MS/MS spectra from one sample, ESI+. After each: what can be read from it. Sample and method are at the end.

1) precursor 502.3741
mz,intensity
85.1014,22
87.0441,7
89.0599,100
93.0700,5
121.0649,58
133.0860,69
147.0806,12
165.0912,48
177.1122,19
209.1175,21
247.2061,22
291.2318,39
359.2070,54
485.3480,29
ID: [M+NH4]+ of C27H48O7; a weak lead is CCCCCCCCCc1ccc(OCCOCCOCCOCCOCCOCCO)cc1 or something close to it. Class: Benzene and substituted derivatives. Estimated probability 0.51. RT = 335 s.
Peaks:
m/z 85.1014 C6H13+
m/z 87.0441 C4H7O2+
m/z 93.0700 C7H9+
m/z 121.0649 C8H9O+
m/z 147.0806 C10H11O+
m/z 165.0912 C10H13O2+
m/z 209.1175 C12H17O3+
m/z 247.2061 C17H27O+
m/z 359.2070 C18H31O7+ loss of C9H21N
m/z 485.3480 C27H49O7+ loss of NH3
Candidates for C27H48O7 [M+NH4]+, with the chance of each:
21% CCCCCCC(C)(C)c1ccc(OCCOCCOCCOCCOCCOCCO)cc1
14% CCCCCCCCCc1ccc(OCCOCCOCCOCCOCCOCCO)cc1
65% none of these

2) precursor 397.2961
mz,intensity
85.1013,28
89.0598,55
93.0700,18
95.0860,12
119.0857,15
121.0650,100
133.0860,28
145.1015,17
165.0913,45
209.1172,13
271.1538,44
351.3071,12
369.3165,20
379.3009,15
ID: [M+H]+ of C23H40O5; a weak lead is nonoxynol 4, CCCCCCCCCc1ccc(OCCOCCOCCOCCO)cc1 or something close to it. Estimated probability 0.50. RT = 337 s.
Peaks:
m/z 85.1013 C6H13+
m/z 93.0700 C7H9+
m/z 95.0860 C7H11+
m/z 119.0857 C9H11+
m/z 121.0650 C8H9O+
m/z 145.1015 C11H13+
m/z 165.0913 C10H13O2+
m/z 209.1172 C12H17O3+ loss of C11H24O2
m/z 271.1538 C14H23O5+ loss of C9H18
Candidates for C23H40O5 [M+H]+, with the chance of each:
25% CCCCCCC(C)(C)c1ccc(OCCOCCOCCOCCO)cc1
19% nonoxynol 4, CCCCCCCCCc1ccc(OCCOCCOCCOCCO)cc1
56% none of these

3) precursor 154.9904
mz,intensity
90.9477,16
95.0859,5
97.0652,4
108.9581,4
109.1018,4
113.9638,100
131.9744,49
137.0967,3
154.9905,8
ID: Probably not a sample metabolite as such: iron adduct ion, FeC4H7N2O+. Estimated probability 0.92. RT = 295 s

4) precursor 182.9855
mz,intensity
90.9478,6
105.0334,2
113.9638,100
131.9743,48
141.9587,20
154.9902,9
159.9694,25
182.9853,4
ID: Likely inorganic or metal-containing ion. Estimated probability 0.80. RT = 325 s

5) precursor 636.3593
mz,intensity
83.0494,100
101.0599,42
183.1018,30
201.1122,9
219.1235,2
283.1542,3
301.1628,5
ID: Ion C30H54NO13+, likely [M+NH4]+ of C30H50O13; structure open. Estimated probability 0.83. RT = 293 s.
Peaks:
m/z 83.0494 C5H7O+
m/z 101.0599 C5H9O2+
m/z 183.1018 C10H15O3+
m/z 201.1122 C10H17O4+

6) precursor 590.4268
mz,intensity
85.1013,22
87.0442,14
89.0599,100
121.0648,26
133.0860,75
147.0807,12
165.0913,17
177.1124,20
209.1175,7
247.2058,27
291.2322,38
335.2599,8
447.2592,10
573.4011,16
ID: [M+NH4]+ of C31H56O9; a weak lead is CCCCCCCCCc1ccc(OCCOCCOCCOCCOCCOCCOCCOCCO)cc1 or something close to it. Class: Phenol ethers. Estimated probability 0.52. RT = 331 s.
Peaks:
m/z 85.1013 C6H13+
m/z 87.0442 C4H7O2+
m/z 121.0648 C8H9O+
m/z 147.0807 C10H11O+
m/z 165.0913 C10H13O2+
m/z 209.1175 C12H17O3+
m/z 247.2058 C17H27O+
m/z 291.2322 C19H31O2+
m/z 447.2592 C22H39O9+ loss of C9H21N
m/z 573.4011 C31H57O9+ loss of NH3
Candidates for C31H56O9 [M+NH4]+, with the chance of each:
30% CCCCCCCCCc1ccc(OCCOCCOCCOCCOCCOCCOCCOCCO)cc1
20% CCCCCCC(C)(C)c1ccc(OCCOCCOCCOCCOCCOCCOCCOCCO)cc1
50% none of these

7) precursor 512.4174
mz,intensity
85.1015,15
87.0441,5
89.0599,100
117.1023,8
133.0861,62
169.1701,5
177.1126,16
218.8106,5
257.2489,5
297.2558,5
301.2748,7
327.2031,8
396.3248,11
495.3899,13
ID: [M+NH4]+ of C26H54O8; a weak lead is Dodecylheptaglycol, CCCCCCCCCCCCOCCOCCOCCOCCOCCOCCOCCO or something close to it. Class: Organooxygen compounds. Estimated probability 0.68. RT = 345 s.
Peaks:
m/z 85.1015 C6H13+
m/z 87.0441 C4H7O2+
m/z 89.0599 C4H9O2+
m/z 133.0861 C6H13O3+
m/z 177.1126 C8H17O4+
m/z 257.2489 C16H33O2+
m/z 327.2031 C14H31O8+ loss of C12H27N
m/z 495.3899 C26H55O8+ loss of NH3
Candidates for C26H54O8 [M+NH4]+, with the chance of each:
68% Dodecylheptaglycol, CCCCCCCCCCCCOCCOCCOCCOCCOCCOCCOCCO
32% none of these

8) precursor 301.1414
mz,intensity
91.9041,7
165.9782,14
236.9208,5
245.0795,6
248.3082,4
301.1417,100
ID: Ion C16H22NaO4+, likely [M+Na]+ of C16H22O4; structure open. RT = 326 s

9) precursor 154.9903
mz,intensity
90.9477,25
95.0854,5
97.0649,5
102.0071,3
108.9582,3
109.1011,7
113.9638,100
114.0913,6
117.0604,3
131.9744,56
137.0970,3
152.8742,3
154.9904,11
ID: Probably not a sample metabolite as such: iron adduct ion, FeC4H7N2O+. Estimated probability 0.92. RT = 320 s

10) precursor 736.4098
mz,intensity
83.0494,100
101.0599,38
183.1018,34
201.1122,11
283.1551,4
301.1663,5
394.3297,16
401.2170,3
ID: Ion formula probably C35H62NO15+. Estimated probability 0.66. RT = 316 s.
Peaks:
m/z 83.0494 C5H7O+
m/z 101.0599 C5H9O2+
m/z 183.1018 C10H15O3+
m/z 201.1122 C10H17O4+
m/z 283.1551 C15H23O5+
m/z 301.1663 C15H25O6+

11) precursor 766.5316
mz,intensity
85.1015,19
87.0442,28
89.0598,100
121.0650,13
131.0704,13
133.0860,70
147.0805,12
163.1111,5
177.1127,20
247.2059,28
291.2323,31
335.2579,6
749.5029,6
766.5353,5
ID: [M+NH4]+ of C39H72O13; a weak lead is CCCCCCCCCc1ccc(OCCOCCOCCOCCOCCOCCOCCOCCOCCOCCOCCOCCO)cc1 or something close to it. Estimated probability 0.52. RT = 323 s.
Peaks:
m/z 85.1015 C6H13+
m/z 87.0442 C4H7O2+
m/z 89.0598 C4H9O2+
m/z 121.0650 C8H9O+
m/z 131.0704 C6H11O3+
m/z 133.0860 C6H13O3+
m/z 147.0805 C10H11O+
m/z 163.1111 C11H15O+
m/z 177.1127 C8H17O4+
m/z 247.2059 C17H27O+
m/z 291.2323 C19H31O2+
m/z 335.2579 C21H35O3+
m/z 749.5029 C39H73O13+ loss of NH3
m/z 766.5353 C39H76NO13+ precursor
Candidates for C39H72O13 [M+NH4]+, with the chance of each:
33% CCCCCCCCCc1ccc(OCCOCCOCCOCCOCCOCCOCCOCCOCCOCCOCCOCCO)cc1
4% CCCCCCC(C)(C)c1ccc(OCCOCCOCCOCCOCCOCCOCCOCCOCCOCCOCCOCCO)cc1
63% none of these

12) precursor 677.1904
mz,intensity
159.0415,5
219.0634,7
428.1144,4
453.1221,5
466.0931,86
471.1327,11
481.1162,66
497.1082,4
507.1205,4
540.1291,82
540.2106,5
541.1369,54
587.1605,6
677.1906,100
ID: Ranked ion formulas (unconfirmed): C26H38NaO19+, score 0.36. RT = 292 s

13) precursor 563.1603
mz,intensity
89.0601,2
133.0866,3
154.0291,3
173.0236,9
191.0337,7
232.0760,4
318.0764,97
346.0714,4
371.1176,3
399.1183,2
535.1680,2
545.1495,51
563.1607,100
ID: Ion formula probably C36H23N2O5+. Estimated probability 0.57. RT = 302 s.
Peaks:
m/z 191.0337 C10H7O4+
m/z 232.0760 C16H10NO+
m/z 318.0764 C19H12NO4+
m/z 346.0714 C20H12NO5+
m/z 545.1495 C36H21N2O4+ loss of H2O
m/z 563.1607 C36H23N2O5+ precursor

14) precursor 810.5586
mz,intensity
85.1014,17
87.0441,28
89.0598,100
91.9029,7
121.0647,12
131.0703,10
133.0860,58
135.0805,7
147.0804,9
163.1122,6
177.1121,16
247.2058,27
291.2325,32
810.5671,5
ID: [M+NH4]+ of C41H76O14; a weak lead is CCCCCCCCCc1ccc(OCCOCCOCCOCCOCCOCCOCCOCCOCCOCCOCCOCCOCCO)cc1 or something close to it. Estimated probability 0.52. RT = 322 s.
Peaks:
m/z 85.1014 C6H13+
m/z 87.0441 C4H7O2+
m/z 89.0598 C4H9O2+
m/z 121.0647 C8H9O+
m/z 131.0703 C6H11O3+
m/z 133.0860 C6H13O3+
m/z 135.0805 C9H11O+
m/z 147.0804 C10H11O+
m/z 163.1122 C11H15O+
m/z 177.1121 C8H17O4+
m/z 247.2058 C17H27O+
m/z 291.2325 C19H31O2+
m/z 810.5671 C41H80NO14+ precursor
Candidates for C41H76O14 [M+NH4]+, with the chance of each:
23% CCCCCCCCCc1ccc(OCCOCCOCCOCCOCCOCCOCCOCCOCCOCCOCCOCCOCCO)cc1
5% CCCCCCC(C)(C)c1ccc(OCCOCCOCCOCCOCCOCCOCCOCCOCCOCCOCCOCCOCCO)cc1
5% CCC(C)CCC(CC)c1ccc(OCCOCCOCCOCCOCCOCCOCCOCCOCCOCCOCCOCCOCCO)cc1
3% CCCCCC(C)(CC)c1ccc(OCCOCCOCCOCCOCCOCCOCCOCCOCCOCCOCCOCCOCCO)cc1
64% none of these

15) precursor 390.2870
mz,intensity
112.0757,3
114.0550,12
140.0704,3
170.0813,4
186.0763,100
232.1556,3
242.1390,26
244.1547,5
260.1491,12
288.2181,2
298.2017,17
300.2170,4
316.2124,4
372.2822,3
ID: By mass alone: 114.0550 C5H8NO2+. Ranked ion formulas (unconfirmed): C20H40NO6+, score 0.23. RT = 285 s

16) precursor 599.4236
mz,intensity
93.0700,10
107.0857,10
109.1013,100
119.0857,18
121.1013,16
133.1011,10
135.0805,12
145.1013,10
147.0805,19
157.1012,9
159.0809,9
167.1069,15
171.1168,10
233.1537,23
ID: By mass alone: 171.1168 C13H15+, 157.1012 C12H13+, 145.1013 C11H13+, 135.0805 C9H11O+, 133.1011 C10H13+, 121.1013 C9H13+, 119.0857 C9H11+, 109.1013 C8H13+, 107.0857 C8H11+, 93.0700 C7H9+. Ranked ion formulas (unconfirmed): C37H60O4P+, score 0.15. RT = 335 s

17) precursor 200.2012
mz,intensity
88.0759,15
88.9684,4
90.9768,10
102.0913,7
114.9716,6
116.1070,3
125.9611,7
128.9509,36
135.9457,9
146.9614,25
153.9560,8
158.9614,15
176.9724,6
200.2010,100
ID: Ion formula probably C12H26NO+. RT = 288 s

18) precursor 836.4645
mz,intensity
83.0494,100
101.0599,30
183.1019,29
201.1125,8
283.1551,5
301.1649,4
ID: By mass alone: 101.0599 C5H9O2+, 83.0494 C5H7O+. RT = 342 s

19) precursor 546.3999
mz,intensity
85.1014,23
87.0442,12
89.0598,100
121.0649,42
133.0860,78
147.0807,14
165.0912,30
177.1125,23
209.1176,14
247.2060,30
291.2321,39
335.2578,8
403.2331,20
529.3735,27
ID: [M+NH4]+ of C29H52O8; a weak lead is CCCCCCCCCc1ccc(OCCOCCOCCOCCOCCOCCOCCO)cc1 or something close to it. Class: Benzene and substituted derivatives. Estimated probability 0.52. RT = 333 s.
Peaks:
m/z 85.1014 C6H13+
m/z 87.0442 C4H7O2+
m/z 121.0649 C8H9O+
m/z 147.0807 C10H11O+
m/z 165.0912 C10H13O2+
m/z 209.1176 C12H17O3+
m/z 247.2060 C17H27O+
m/z 291.2321 C19H31O2+
m/z 403.2331 C20H35O8+ loss of C9H21N
m/z 529.3735 C29H53O8+ loss of NH3
Candidates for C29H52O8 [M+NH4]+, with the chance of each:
22% CCCCCCCCCc1ccc(OCCOCCOCCOCCOCCOCCOCCO)cc1
18% CCCCCCC(C)(C)c1ccc(OCCOCCOCCOCCOCCOCCOCCO)cc1
60% none of these

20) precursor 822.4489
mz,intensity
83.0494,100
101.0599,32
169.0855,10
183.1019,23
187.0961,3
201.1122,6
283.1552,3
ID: Ion formula probably C39H68NO17+. Estimated probability 0.51. RT = 327 s.
Peaks:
m/z 83.0494 C5H7O+
m/z 101.0599 C5H9O2+
m/z 169.0855 C9H13O3+
m/z 183.1019 C10H15O3+
m/z 201.1122 C10H17O4+

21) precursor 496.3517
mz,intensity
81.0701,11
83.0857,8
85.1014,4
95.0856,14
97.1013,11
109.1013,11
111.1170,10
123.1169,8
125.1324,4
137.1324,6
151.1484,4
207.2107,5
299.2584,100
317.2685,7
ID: Likely the lipid MGMG 15:0 (C24H46O9, [M+NH4]+). Estimated probability 0.81. RT = 287 s.
Peaks:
m/z 81.0701 C6H9+
m/z 83.0857 C6H11+
m/z 85.1014 C6H13+
m/z 95.0856 C7H11+
m/z 97.1013 C7H13+
m/z 109.1013 C8H13+
m/z 111.1170 C8H15+
m/z 123.1169 C9H15+
m/z 125.1324 C9H17+
m/z 137.1324 C10H17+
m/z 151.1484 C11H19+
m/z 207.2107 C15H27+
m/z 299.2584 C18H35O3+ loss of C6H15NO6
m/z 317.2685 C18H37O4+ loss of C6H13NO5

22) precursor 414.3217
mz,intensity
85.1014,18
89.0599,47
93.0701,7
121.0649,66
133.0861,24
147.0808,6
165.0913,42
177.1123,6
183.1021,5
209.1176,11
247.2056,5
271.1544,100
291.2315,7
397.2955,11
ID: Ion C23H44NO5+, likely [M+NH4]+ of C23H40O5; structure open. Estimated probability 1.00. RT = 338 s.
Peaks:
m/z 85.1014 C6H13+
m/z 93.0701 C7H9+
m/z 121.0649 C8H9O+
m/z 147.0808 C10H11O+
m/z 165.0913 C10H13O2+
m/z 183.1021 C10H15O3+
m/z 209.1176 C12H17O3+
m/z 271.1544 C14H23O5+ loss of C9H21N
m/z 397.2955 C23H41O5+ loss of NH3
Candidates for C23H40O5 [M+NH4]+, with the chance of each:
30% CCCCCCC(C)(C)c1ccc(OCCOCCOCCOCCO)cc1
70% none of these

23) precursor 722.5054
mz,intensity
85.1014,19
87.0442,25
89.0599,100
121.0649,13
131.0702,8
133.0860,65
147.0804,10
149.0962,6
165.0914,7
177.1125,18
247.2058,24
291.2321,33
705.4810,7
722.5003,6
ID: [M+NH4]+ of C37H68O12; a weak lead is CCCCCCCCCc1ccc(OCCOCCOCCOCCOCCOCCOCCOCCOCCOCCOCCO)cc1 or something close to it. Estimated probability 0.52. RT = 324 s.
Peaks:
m/z 85.1014 C6H13+
m/z 87.0442 C4H7O2+
m/z 89.0599 C4H9O2+
m/z 121.0649 C8H9O+
m/z 131.0702 C6H11O3+
m/z 133.0860 C6H13O3+
m/z 147.0804 C10H11O+
m/z 149.0962 C10H13O+
m/z 165.0914 C10H13O2+
m/z 177.1125 C8H17O4+
m/z 247.2058 C17H27O+
m/z 291.2321 C19H31O2+
m/z 705.4810 C37H69O12+ loss of NH3
m/z 722.5003 C37H72NO12+ precursor
Candidates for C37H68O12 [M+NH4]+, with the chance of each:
37% CCCCCCCCCc1ccc(OCCOCCOCCOCCOCCOCCOCCOCCOCCOCCOCCO)cc1
11% CCCCCCC(C)(C)c1ccc(OCCOCCOCCOCCOCCOCCOCCOCCOCCOCCOCCO)cc1
6% CCC(C)CCC(CC)c1ccc(OCCOCCOCCOCCOCCOCCOCCOCCOCCOCCOCCO)cc1
46% none of these

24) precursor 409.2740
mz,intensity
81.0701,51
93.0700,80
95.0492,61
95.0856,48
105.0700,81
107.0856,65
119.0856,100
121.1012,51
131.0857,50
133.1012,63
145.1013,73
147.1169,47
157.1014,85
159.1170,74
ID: Ion C27H37O3+, likely [M+H]+ of C27H36O3; structure open. Estimated probability 0.75. RT = 324 s.
Peaks:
m/z 81.0701 C6H9+
m/z 93.0700 C7H9+
m/z 95.0492 C6H7O+
m/z 95.0856 C7H11+
m/z 105.0700 C8H9+
m/z 107.0856 C8H11+
m/z 119.0856 C9H11+
m/z 121.1012 C9H13+
m/z 131.0857 C10H11+
m/z 133.1012 C10H13+
m/z 145.1013 C11H13+
m/z 147.1169 C11H15+
m/z 157.1014 C12H13+
m/z 159.1170 C12H15+
Candidates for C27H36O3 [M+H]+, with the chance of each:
16% Apo-10'-violaxanthal, CC(C=CC=O)=CC=CC=C(C)C=CC=C(C)C=CC12OC1(C)CC(O)CC2(C)C
7% CC(C=CC=O)=CC=CC=C(C)C=CC=C(C)C1C=C2C(C)(C)CC(O)CC2(C)O1 (in silico)
77% none of these

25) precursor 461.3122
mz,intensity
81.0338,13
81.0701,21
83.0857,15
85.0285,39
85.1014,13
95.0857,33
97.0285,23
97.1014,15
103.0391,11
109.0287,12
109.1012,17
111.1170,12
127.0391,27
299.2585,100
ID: Mass differences fit C6H10O5 to 299.2585. Ranked ion formulas (unconfirmed): C24H45O8+, score 0.72; C25H41N4O4+, score 0.09. The first would be C24H44O8 as [M+H]+. Under C24H45O8+: assigned ions: 299.2585 C18H35O3+, 127.0391 C6H7O3+, 111.1170 C8H15+, 109.1012 C8H13+, 109.0287 C6H5O2+, 103.0391 C4H7O3+, 97.1014 C7H13+, 97.0285 C5H5O2+, 95.0857 C7H11+, 85.1014 C6H13+, 85.0285 C4H5O2+, 83.0857 C6H11+, 81.0701 C6H9+, 81.0338 C5H5O+. RT = 288 s

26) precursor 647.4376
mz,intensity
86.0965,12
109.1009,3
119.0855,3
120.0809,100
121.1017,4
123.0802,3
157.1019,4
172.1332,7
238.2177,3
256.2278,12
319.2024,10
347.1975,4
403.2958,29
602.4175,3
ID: By mass alone: 120.0809 C8H10N+, 86.0965 C5H12N+. Commonly read as 120.0809 (phenylalanine immonium), though other structures fit. Ranked ion formulas (unconfirmed): C35H59N4O7+, score 0.18. RT = 332 s

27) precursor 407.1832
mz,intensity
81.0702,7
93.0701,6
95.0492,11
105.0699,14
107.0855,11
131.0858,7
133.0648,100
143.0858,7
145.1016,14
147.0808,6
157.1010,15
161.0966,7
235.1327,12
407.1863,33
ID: Ion formula probably C23H28NaO5+. Class: Benzene and substituted derivatives. A better scan would help confirm this. Estimated probability 0.74. RT = 309 s.
Peaks:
m/z 81.0702 C6H9+
m/z 93.0701 C7H9+
m/z 95.0492 C6H7O+
m/z 105.0699 C8H9+
m/z 107.0855 C8H11+
m/z 131.0858 C10H11+
m/z 133.0648 C9H9O+
m/z 143.0858 C11H11+
m/z 145.1016 C11H13+
m/z 147.0808 C10H11O+
m/z 157.1010 C12H13+
m/z 161.0966 C11H13O+
m/z 235.1327 C14H19O3+ loss of C9H9NaO2
m/z 407.1863 C23H28NaO5+ precursor

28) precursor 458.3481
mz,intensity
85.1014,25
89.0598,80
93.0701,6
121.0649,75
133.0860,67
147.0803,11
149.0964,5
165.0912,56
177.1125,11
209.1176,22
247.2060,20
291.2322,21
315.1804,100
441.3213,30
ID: [M+NH4]+ of C25H44O6; a weak lead is CCCCCCCCCc1ccc(OCCOCCOCCOCCOCCO)cc1 or something close to it. Class: Benzene and substituted derivatives. Estimated probability 0.51. RT = 336 s.
Peaks:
m/z 85.1014 C6H13+
m/z 93.0701 C7H9+
m/z 121.0649 C8H9O+
m/z 147.0803 C10H11O+
m/z 149.0964 C10H13O+
m/z 165.0912 C10H13O2+
m/z 209.1176 C12H17O3+
m/z 247.2060 C17H27O+
m/z 315.1804 C16H27O6+ loss of C9H21N
m/z 441.3213 C25H45O6+ loss of NH3
Candidates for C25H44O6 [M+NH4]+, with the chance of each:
28% CCCCCCC(C)(C)c1ccc(OCCOCCOCCOCCOCCO)cc1
14% CCCCCCCCCc1ccc(OCCOCCOCCOCCOCCO)cc1
58% none of these

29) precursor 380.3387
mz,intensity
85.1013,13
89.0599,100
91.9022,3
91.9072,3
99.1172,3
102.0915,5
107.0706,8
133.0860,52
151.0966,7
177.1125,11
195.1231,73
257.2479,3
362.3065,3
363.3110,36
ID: [M+NH4]+ of C20H42O5; probably 3,6,9,12-Tetraoxatetracosan-1-ol, CCCCCCCCCCCCOCCOCCOCCOCCO or a near isomer. Class: Organooxygen compounds. Estimated probability 0.74. RT = 342 s.
Peaks:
m/z 85.1013 C6H13+
m/z 107.0706 C4H11O3+
m/z 151.0966 C6H15O4+
m/z 195.1231 C8H19O5+ loss of C12H27N
m/z 363.3110 C20H43O5+ loss of NH3
Candidates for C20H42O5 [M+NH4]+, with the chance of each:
74% 3,6,9,12-Tetraoxatetracosan-1-ol, CCCCCCCCCCCCOCCOCCOCCOCCO
6% 2-[2-[2-[2-(3-methylundecoxy)ethoxy]ethoxy]ethoxy]ethanol, CCCCCCCCC(C)CCOCCOCCOCCOCCO
20% none of these

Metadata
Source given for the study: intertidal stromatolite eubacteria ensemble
Acquired on: Q Exactive
Preparation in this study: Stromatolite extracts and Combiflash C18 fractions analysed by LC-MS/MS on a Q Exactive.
Setting: intertidal pool
Project: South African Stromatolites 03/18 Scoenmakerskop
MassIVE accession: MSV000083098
